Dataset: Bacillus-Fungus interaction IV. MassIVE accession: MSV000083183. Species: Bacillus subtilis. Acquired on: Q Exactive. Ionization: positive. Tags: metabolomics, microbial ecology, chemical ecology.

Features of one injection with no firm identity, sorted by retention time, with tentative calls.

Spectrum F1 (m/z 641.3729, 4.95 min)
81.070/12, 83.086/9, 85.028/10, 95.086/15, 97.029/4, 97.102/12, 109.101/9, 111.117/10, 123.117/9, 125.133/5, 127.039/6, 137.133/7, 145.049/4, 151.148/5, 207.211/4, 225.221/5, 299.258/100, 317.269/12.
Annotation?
Best ion formula, uncertain: C30H57O14+.
Peak formulas, by exact mass: m/z 81.070 C6H9+; m/z 83.086 C6H11+; m/z 85.028 C4H5O2+; m/z 95.086 C7H11+; m/z 97.102 C7H13+; m/z 109.101 C8H13+; m/z 111.117 C8H15+; m/z 123.117 C9H15+; m/z 125.133 C9H17+; m/z 127.039 C6H7O3+; m/z 137.133 C10H17+; m/z 151.148 C11H19+; m/z 225.221 C15H29O+; m/z 299.258 C18H35O3+; m/z 317.269 C18H37O4+

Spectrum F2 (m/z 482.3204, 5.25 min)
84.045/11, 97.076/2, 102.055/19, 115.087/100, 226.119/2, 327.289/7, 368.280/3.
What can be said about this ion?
Low-mass fragments fit 115.087 C5H11N2O+, 102.055 C4H8NO2+, 84.045 C4H6NO+. No confident formula. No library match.

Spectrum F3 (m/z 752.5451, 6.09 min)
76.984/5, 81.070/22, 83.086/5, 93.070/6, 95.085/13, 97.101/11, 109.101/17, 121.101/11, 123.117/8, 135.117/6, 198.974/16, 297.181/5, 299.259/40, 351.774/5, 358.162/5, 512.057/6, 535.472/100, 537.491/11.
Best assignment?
Best ion formula, uncertain: C39H79NO10P+.
Peak formulas, by exact mass: m/z 81.070 C6H9+; m/z 83.086 C6H11+; m/z 93.070 C7H9+; m/z 95.085 C7H11+; m/z 97.101 C7H13+; m/z 109.101 C8H13+; m/z 121.101 C9H13+; m/z 123.117 C9H15+; m/z 135.117 C10H15+; m/z 299.259 C18H35O3+; m/z 358.162 C13H29NO8P+; m/z 535.472 C34H63O4+; m/z 537.491 C37H63NO+•

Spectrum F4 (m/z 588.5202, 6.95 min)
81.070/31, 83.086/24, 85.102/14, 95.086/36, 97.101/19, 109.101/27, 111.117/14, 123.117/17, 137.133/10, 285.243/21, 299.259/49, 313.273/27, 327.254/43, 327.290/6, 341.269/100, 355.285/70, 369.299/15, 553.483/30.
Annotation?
Ion C34H70NO6+, likely [M+NH4]+ of C34H66O6; structure open. Class: Glycerolipids. Estimated probability 0.98.
Peak formulas, by exact mass: m/z 81.070 C6H9+; m/z 83.086 C6H11+; m/z 85.102 C6H13+; m/z 95.086 C7H11+; m/z 97.101 C7H13+; m/z 109.101 C8H13+; m/z 111.117 C8H15+; m/z 123.117 C9H15+; m/z 137.133 C10H17+; m/z 285.243 C17H33O3+; m/z 299.259 C18H35O3+; m/z 313.273 C19H37O3+; m/z 327.290 C20H39O3+; m/z 553.483 C34H65O5+

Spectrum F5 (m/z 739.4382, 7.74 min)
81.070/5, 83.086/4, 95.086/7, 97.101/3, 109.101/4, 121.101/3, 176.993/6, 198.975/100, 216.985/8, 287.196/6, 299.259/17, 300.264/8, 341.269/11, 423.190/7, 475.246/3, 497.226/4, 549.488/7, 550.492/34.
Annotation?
Low-mass fragments fit 95.086 C7H11+, 81.070 C6H9+. No confident formula. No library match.
